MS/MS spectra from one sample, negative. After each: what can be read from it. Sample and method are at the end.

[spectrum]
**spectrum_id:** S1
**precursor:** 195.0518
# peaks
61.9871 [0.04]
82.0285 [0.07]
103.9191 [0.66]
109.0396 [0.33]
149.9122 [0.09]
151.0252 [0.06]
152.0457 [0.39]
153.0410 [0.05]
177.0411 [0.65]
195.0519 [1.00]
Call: Ion formula probably C7H7N4O3-. It comes off at 2.6 min. CE 30.
Fragment ions: 82.0285 C4H4NO-; 109.0396 C5H5N2O- loss of C2H2N2O2; 151.0252 C5H3N4O2- loss of C2H4O; 152.0457 C6H6N3O2- loss of HNCO; 153.0410 C5H5N4O2- loss of C2H2O; 177.0411 C7H5N4O2- loss of H2O; 195.0519 C7H7N4O3- precursor
Ranked candidates for C7H8N4O3 [M-H]-: CC(=O)C=Nc1c(N)[nH]c(=O)[nH]c1=O (in silico) 15%; none of these 85%

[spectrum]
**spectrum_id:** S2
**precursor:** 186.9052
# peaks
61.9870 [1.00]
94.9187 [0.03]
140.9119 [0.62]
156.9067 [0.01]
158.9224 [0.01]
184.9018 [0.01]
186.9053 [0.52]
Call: Likely inorganic or metal-containing ion. It comes off at 2.2 min. CE 30.

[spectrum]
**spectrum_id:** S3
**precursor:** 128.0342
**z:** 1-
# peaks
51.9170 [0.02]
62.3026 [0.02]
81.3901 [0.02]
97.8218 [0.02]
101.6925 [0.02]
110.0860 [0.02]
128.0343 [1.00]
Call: The ion is C5H6NO3-. A better scan would help confirm this. It comes off at 2.0 min. CE 30.

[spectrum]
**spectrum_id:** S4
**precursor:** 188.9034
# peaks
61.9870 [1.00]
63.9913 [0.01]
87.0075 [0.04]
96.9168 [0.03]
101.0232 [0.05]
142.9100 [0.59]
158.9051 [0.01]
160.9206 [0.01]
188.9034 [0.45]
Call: Likely inorganic or metal-containing ion. It comes off at 2.2 min. CE 30.

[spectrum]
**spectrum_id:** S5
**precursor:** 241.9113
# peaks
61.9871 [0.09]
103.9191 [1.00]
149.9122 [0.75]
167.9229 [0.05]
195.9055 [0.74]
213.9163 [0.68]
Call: Likely inorganic or metal-containing ion. The spectrum may be mixed. It comes off at 2.6 min. CE 30.

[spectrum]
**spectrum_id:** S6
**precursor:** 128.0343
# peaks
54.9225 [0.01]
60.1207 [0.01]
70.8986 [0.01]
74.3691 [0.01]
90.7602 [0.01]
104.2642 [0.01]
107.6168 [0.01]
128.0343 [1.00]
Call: Ion formula probably C5H6NO3-. A better scan would help confirm this. It comes off at 3.0 min. CE 30.

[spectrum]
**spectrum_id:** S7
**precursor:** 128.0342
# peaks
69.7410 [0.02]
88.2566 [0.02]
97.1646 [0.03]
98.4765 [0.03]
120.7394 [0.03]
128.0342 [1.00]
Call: Ion formula probably C5H6NO3-. A better scan would help confirm this. It comes off at 2.2 min. CE 30.

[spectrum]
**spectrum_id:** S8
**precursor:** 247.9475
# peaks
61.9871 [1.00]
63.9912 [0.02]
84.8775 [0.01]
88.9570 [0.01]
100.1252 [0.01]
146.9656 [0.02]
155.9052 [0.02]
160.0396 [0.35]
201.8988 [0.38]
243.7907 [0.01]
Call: Likely inorganic or metal-containing ion. It comes off at 3.0 min. CE 30.

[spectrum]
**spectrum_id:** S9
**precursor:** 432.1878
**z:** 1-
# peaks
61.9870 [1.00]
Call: Ion formula probably C19H30NO10-. A better scan would help confirm this. It comes off at 2.1 min. CE 30.

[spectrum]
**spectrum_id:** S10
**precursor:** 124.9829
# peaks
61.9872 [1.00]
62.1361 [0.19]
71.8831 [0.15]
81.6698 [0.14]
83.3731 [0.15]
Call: Likely inorganic or metal-containing ion. A better scan would help confirm this. It comes off at 2.6 min. CE 30.

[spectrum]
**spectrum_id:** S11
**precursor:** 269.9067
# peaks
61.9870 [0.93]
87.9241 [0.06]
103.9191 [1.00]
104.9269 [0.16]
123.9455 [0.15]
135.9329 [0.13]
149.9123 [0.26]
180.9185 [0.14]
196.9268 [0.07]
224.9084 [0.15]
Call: Likely inorganic or metal-containing ion. It comes off at 3.0 min. CE 30.

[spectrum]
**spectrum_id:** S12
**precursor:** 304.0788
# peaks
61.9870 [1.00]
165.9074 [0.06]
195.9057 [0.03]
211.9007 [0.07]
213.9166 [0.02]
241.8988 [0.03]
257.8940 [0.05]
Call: Tentative formulas, best first: C10H14N3O8- 0.38. It comes off at 2.4 min. CE 30.

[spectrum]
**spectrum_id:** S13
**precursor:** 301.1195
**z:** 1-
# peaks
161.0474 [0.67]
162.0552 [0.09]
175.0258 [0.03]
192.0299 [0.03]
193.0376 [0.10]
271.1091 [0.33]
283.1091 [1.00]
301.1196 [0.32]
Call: Ion formula probably C16H17N2O4-. It comes off at 2.0 min. CE 30.

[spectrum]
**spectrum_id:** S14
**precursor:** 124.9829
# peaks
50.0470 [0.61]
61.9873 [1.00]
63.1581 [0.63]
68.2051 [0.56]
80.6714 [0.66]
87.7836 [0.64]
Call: Likely inorganic or metal-containing ion. A better scan would help confirm this. It comes off at 2.5 min. CE 30.

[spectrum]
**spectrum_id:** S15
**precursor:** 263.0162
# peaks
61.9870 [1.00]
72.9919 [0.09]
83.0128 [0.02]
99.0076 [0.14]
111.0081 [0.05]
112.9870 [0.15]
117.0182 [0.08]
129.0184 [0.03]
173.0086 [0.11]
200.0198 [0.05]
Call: Ion formula probably C7H7N2O9-. It comes off at 2.5 min. CE 30.
Fragment ions: 72.9919 C2HO3-; 99.0076 C4H3O3-; 111.0081 C5H3O3-; 112.9870 C4HO4-; 117.0182 C4H5O4-; 173.0086 C6H5O6- loss of CH2N2O3

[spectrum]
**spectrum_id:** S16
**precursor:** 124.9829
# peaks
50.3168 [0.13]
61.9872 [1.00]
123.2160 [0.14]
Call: Likely inorganic or metal-containing ion. A better scan would help confirm this. It comes off at 2.8 min. CE 30.

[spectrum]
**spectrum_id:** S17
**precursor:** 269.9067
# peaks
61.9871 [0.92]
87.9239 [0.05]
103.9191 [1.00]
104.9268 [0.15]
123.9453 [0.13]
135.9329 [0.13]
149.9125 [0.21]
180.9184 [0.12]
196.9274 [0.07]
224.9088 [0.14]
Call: Likely inorganic or metal-containing ion. It comes off at 2.6 min. CE 30.

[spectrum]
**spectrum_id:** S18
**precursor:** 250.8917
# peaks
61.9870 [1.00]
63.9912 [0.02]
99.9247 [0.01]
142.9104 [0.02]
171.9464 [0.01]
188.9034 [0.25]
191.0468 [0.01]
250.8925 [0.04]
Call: Likely inorganic or metal-containing ion. It comes off at 2.1 min. CE 30.

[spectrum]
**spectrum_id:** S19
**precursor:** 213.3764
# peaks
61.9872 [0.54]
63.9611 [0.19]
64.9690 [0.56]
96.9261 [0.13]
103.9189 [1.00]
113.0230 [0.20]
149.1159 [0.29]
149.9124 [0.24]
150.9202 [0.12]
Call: Likely inorganic or metal-containing ion. A better scan would help confirm this. It comes off at 2.3 min. CE 30.

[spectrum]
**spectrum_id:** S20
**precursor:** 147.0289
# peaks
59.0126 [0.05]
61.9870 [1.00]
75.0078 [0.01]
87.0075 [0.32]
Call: Ion formula probably C5H7O5-. Some main peaks are unassigned, so the spectrum may be mixed. The spectrum may be mixed. It comes off at 2.2 min. CE 30.

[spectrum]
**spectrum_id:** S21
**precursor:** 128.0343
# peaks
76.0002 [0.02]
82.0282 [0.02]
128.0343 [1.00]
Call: Ion formula probably C5H6NO3-. A better scan would help confirm this. It comes off at 2.8 min. CE 30.

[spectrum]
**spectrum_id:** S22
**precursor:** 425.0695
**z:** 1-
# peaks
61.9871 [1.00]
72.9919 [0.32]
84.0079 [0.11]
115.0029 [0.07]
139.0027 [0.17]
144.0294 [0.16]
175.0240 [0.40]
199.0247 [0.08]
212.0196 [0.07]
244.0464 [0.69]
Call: Tentative formulas, best first: C12H18N4O11P- 0.25; C14H21N2O9S2- 0.11. Fragments with one fitting formula: 115.0029 C4H3O4-, 84.0079 C3H2NO2-, 72.9919 C2HO3-. It comes off at 2.5 min. CE 30.

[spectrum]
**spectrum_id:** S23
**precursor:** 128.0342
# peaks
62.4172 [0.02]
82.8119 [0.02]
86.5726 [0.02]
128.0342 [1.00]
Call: The ion is C5H6NO3-. A better scan would help confirm this. It comes off at 2.6 min. CE 30.

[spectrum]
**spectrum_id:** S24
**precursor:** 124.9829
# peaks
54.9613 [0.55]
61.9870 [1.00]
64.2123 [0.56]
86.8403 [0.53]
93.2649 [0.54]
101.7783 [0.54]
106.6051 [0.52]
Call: Likely inorganic or metal-containing ion. A better scan would help confirm this. It comes off at 2.9 min. CE 30.

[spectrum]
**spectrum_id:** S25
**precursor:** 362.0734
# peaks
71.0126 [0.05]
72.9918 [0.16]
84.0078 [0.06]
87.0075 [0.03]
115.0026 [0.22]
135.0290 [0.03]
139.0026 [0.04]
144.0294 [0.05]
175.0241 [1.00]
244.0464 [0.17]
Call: Ion formula probably C13H16NO11-. It comes off at 2.6 min. CE 30.
Fragment ions: 71.0126 C3H3O2-; 72.9918 C2HO3-; 84.0078 C3H2NO2-; 115.0026 C4H3O4-; 144.0294 C5H6NO4-; 175.0241 C6H7O6-

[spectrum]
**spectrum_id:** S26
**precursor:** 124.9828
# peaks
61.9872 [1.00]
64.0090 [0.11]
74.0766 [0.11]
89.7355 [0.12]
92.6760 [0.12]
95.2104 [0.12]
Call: Likely inorganic or metal-containing ion. A better scan would help confirm this. It comes off at 2.7 min. CE 30.

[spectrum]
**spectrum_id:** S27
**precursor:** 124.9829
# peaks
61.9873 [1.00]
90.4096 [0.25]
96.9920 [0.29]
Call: Likely inorganic or metal-containing ion. A better scan would help confirm this. It comes off at 3.0 min. CE 30.

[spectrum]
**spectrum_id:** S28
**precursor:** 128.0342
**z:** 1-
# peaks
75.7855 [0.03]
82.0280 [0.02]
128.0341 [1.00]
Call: The ion is C5H6NO3-. A better scan would help confirm this. It comes off at 2.1 min. CE 30.

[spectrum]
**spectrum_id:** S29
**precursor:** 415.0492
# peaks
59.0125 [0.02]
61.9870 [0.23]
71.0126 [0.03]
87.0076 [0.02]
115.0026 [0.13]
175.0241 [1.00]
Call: Tentative formulas, best first: C11H15N2O15- 0.09. Fragments with one fitting formula: 115.0026 C4H3O4-. It comes off at 2.9 min. CE 30.

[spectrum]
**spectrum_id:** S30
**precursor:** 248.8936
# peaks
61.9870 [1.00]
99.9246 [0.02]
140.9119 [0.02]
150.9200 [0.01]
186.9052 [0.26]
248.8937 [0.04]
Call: Likely inorganic or metal-containing ion. It comes off at 2.2 min. CE 30.

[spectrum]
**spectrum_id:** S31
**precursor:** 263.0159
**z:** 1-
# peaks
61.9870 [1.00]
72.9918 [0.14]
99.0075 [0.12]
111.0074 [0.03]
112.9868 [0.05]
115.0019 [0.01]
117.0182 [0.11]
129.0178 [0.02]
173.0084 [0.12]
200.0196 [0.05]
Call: Ion formula probably C7H7N2O9-. It comes off at 2.0 min. CE 30.
Fragment ions: 72.9918 C2HO3-; 99.0075 C4H3O3-; 112.9868 C4HO4-; 117.0182 C4H5O4-; 173.0084 C6H5O6- loss of CH2N2O3

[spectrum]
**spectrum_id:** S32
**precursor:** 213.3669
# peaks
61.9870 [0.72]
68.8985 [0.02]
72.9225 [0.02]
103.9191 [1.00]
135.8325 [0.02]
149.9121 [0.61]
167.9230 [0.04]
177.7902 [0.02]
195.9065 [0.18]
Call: Likely inorganic or metal-containing ion. It comes off at 3.0 min. CE 30.

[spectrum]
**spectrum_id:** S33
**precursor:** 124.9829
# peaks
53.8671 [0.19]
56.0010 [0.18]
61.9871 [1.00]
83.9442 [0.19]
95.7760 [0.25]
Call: Likely inorganic or metal-containing ion. It comes off at 2.7 min. CE 30.

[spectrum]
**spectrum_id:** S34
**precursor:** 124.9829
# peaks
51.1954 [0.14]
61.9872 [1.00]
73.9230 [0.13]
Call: Likely inorganic or metal-containing ion. A better scan would help confirm this. It comes off at 2.9 min. CE 30.

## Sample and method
Organism: Arabidopsis thaliana
MS platform: Thermo Q Exactive HF hybrid Orbitrap
Material: plant tissue
Method: HILIC amide, negative mode
Data set: Arabidopsis Nit1 knockout metabolomics
